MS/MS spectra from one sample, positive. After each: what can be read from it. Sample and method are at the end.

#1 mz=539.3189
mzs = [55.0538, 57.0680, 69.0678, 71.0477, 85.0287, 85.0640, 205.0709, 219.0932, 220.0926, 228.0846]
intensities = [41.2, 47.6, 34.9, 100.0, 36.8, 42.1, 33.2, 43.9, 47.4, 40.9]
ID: Fragments with one fitting formula: 85.0287 C4H5O2+, 55.0538 C4H7+. tR 2.4 min.

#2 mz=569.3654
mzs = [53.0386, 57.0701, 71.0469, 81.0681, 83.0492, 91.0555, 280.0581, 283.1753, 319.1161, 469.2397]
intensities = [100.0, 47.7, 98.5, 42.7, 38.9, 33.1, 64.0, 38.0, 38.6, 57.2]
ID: Fragments with one fitting formula: 57.0701 C4H9+, 53.0386 C4H5+. tR 2.7 min.

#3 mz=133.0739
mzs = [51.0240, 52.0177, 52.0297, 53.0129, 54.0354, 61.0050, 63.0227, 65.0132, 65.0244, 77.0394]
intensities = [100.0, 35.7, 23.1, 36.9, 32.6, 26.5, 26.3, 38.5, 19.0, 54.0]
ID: Fragments with one fitting formula: 53.0129 C2HN2+, 52.0177 C3H2N+, 51.0240 C4H3+. tR 0.5 min.

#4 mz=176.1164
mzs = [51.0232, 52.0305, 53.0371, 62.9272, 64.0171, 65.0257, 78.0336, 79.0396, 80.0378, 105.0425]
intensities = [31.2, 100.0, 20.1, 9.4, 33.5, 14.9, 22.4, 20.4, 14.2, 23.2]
ion = ["C4H3+", "", "C4H5+", "", "C4H2N+", "", "C5H4N+ (C5H10N2 lost)", "", "", ""]
ID: Ion C10H14N3+, likely [M+H]+ of C10H13N3; structure open. A better scan would help confirm this. (p = 0.76). tR 0.7 min.

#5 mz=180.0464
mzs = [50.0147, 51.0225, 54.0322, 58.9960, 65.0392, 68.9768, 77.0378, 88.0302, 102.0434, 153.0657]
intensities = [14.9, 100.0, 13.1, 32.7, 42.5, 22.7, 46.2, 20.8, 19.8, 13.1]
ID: Tentative formulas, best first: C9H10NOS+ 0.77. The first would be C9H9NOS as [M+H]+. If C9H10NOS+: fragments: 77.0378 C6H5+, 65.0392 C5H5+, 58.9960 C2H3S+, 54.0322 C3H4N+, 51.0225 C4H3+. tR 1.6 min.

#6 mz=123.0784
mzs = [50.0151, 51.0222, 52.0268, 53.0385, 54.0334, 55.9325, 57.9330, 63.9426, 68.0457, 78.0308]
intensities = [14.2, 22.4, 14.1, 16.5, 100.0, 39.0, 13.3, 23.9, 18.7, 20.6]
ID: Fragments with one fitting formula: 54.0334 C3H4N+, 53.0385 C4H5+. tR 0.7 min.

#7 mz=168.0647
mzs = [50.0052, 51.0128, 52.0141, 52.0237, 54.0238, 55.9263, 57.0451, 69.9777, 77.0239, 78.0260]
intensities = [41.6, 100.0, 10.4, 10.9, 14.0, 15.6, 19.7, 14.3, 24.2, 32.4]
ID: Best ion formula, uncertain: C8H10NO3+. Much of the strong signal is not assigned to this ion. tR 0.8 min.

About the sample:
Organism: Antarctic bacteria
Mass spectrometer: Agilent QTOF
Medium: YES
Data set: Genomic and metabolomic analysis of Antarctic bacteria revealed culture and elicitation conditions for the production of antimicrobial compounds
